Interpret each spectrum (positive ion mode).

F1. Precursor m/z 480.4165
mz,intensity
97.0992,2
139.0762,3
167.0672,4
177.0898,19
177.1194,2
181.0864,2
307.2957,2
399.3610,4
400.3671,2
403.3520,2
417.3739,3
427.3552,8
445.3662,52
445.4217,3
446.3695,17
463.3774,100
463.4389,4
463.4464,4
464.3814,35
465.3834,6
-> Ranked ion formulas (unconfirmed): C28H54N3O3+ 0.22. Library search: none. It comes off at 15.6 min.

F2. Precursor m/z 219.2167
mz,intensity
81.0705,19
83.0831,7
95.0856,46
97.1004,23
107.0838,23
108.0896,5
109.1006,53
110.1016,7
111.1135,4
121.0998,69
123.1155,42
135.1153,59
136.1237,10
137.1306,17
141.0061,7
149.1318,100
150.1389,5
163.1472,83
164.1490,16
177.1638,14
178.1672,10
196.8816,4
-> Formula: undetermined. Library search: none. It comes off at 16.1 min.

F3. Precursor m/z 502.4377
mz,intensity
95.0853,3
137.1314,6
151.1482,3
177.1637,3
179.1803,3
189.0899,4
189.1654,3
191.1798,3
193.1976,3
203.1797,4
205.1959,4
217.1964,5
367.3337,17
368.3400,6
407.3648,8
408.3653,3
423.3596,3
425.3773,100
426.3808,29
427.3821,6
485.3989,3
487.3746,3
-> Ranked ion formulas (unconfirmed): C31H56N3O2+ 0.27. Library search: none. It comes off at 16.1 min.

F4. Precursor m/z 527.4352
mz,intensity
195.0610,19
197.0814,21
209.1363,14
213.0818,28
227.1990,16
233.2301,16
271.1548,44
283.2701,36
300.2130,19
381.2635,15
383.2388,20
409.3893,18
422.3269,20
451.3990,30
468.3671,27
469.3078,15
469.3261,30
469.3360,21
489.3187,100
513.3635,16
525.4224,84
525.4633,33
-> Formula: undetermined. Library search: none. It comes off at 16.1 min.

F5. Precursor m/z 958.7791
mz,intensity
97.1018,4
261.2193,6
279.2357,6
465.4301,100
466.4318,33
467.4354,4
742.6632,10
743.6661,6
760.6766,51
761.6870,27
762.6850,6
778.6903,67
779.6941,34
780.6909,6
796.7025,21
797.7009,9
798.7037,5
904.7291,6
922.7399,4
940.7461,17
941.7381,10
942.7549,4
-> Best ion formula, uncertain: C62H104NO6+. This ion alone may not settle the call. It comes off at 16.4 min.
Peak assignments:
942.7549 C61H100NO6+ (loss of CH4)
796.7025 C55H90NO2+ (loss of C7H14O4)
779.6941 C52H91O4+ (loss of C10H13NO2)
762.6850 C55H88N+ (loss of C7H16O6)
760.6766 C48H90NO5+ (loss of C14H14O)
743.6661 C52H87O2+
742.6632 C48H88NO4+
465.4301 C30H57O3+
261.2193 C18H29O+

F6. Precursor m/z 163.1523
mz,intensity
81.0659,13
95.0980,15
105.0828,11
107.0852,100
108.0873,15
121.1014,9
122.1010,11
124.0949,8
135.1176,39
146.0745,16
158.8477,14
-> Formula: undetermined. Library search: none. It comes off at 16.5 min.

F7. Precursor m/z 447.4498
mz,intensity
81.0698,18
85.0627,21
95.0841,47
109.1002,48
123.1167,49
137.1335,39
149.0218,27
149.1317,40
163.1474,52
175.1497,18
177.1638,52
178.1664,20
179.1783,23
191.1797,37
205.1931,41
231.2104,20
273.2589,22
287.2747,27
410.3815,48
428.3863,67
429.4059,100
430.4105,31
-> Formula: undetermined. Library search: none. It comes off at 16.7 min.

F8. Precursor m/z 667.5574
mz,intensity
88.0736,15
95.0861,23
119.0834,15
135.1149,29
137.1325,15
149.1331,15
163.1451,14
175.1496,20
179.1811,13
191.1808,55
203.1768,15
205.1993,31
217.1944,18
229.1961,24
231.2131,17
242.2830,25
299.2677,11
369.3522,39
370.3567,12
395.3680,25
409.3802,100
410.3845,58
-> Small ions: 95.0861 C7H11+, 88.0736 C4H10NO+. Formula: undetermined. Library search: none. It comes off at 16.9 min.

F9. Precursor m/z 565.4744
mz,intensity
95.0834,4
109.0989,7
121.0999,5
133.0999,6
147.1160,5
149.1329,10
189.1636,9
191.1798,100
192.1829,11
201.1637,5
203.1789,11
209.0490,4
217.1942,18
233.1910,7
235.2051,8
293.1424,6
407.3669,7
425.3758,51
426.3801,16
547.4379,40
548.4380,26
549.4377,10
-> Ranked ion formulas (unconfirmed): C37H61N2O2+ 0.14. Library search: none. It comes off at 17.1 min.

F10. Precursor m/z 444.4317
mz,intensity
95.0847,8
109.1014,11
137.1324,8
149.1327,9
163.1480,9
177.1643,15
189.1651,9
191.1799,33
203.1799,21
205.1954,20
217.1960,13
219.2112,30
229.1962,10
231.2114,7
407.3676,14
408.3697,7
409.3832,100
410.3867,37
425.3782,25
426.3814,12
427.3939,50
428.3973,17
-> Formula: undetermined. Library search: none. It comes off at 17.2 min.

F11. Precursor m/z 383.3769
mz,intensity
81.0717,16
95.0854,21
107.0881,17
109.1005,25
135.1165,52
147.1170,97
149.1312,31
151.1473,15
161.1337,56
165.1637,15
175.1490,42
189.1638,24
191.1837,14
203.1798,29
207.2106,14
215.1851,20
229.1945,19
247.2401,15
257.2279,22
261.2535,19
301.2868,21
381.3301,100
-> Formula: undetermined. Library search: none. It comes off at 17.2 min.

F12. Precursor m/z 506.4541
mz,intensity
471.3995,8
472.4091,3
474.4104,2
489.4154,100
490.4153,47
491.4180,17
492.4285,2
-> The ion is C30H61NNaO3+. This ion alone may not settle the call. It comes off at 17.2 min.

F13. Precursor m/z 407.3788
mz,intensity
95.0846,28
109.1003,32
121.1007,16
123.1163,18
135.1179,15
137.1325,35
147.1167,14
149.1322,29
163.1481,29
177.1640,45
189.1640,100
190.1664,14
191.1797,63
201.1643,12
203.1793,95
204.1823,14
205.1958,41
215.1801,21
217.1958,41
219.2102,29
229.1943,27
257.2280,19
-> Formula: undetermined. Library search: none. It comes off at 17.3 min.

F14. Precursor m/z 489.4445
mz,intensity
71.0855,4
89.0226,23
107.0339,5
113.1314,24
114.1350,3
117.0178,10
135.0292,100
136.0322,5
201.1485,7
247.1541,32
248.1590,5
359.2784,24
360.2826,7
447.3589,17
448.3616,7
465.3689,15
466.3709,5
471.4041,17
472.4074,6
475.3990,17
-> Small ions: 113.1314 C8H17+, 89.0226 C3H5O3+. Formula: undetermined. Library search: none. It comes off at 17.4 min.

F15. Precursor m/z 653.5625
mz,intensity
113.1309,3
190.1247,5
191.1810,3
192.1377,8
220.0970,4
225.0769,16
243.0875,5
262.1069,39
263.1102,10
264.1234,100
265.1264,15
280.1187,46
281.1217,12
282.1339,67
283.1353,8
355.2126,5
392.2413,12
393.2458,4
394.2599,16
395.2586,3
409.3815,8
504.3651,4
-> Best ion formula, uncertain: C42H73N2O3+. This ion alone may not settle the call. It comes off at 17.5 min.

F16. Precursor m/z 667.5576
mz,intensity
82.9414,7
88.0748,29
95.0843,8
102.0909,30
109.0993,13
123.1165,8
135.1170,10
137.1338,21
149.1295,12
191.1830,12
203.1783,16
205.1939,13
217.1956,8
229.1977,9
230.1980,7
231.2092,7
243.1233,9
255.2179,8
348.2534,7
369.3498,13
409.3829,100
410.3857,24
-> Small ions: 88.0748 C4H10NO+. Formula: undetermined. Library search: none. It comes off at 17.8 min.

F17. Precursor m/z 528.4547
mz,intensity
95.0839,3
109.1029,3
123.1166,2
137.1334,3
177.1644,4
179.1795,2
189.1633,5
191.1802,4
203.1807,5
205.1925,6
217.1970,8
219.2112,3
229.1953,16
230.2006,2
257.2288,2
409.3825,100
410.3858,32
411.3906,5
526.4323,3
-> Ranked ion formulas (unconfirmed): C33H58N3O2+ 0.13. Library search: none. It comes off at 17.8 min.

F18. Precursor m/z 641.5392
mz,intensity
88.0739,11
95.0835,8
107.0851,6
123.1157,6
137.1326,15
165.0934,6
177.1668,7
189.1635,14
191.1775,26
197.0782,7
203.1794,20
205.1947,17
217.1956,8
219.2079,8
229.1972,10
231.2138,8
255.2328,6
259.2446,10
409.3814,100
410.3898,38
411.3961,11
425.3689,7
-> Best ion formula, uncertain: C38H73O7+. This ion alone may not settle the call. Much of the strong signal is not assigned to this ion. It comes off at 17.8 min.

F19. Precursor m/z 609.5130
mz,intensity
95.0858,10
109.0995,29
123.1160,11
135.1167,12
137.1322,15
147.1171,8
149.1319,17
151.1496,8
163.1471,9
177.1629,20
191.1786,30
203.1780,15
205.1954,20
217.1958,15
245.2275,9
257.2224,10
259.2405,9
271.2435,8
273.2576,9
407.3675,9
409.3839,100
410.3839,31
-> Best ion formula, uncertain: C37H69O6+. This ion alone may not settle the call. It comes off at 17.8 min.
Peak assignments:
273.2576 C20H33+
271.2435 C20H31+
259.2405 C19H31+
245.2275 C18H29+
217.1958 C16H25+
205.1954 C15H25+
177.1629 C13H21+
151.1496 C11H19+
147.1171 C11H15+
109.0995 C8H13+
95.0858 C7H11+

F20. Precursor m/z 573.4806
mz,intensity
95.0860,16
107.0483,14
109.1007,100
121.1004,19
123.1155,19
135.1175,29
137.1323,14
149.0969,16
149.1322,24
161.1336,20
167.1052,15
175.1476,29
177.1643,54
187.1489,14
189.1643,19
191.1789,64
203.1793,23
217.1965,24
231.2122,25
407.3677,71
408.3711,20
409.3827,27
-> Small ions: 95.0860 C7H11+. Formula: undetermined. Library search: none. It comes off at 17.9 min.

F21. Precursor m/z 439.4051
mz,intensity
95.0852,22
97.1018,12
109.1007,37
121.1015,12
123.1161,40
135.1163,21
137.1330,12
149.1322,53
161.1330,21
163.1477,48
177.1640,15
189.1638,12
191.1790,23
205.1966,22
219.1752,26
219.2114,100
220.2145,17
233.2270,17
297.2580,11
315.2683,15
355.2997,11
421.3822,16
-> Small ions: 97.1018 C7H13+. Ranked ion formulas (unconfirmed): C30H51N2+ 0.40. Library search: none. It comes off at 18.1 min.

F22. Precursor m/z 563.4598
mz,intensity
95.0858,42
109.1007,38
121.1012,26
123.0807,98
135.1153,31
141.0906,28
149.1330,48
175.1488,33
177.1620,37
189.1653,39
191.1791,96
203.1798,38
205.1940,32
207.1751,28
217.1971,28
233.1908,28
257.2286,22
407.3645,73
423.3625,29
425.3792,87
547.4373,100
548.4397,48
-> Small ions: 95.0858 C7H11+. Formula: undetermined. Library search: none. It comes off at 18.1 min.

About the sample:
Source: Euphorbia globosa
MS platform: Maxis II q-TOF
Preparation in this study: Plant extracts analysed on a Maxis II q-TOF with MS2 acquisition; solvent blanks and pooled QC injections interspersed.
Dataset: Various plant parts
Repository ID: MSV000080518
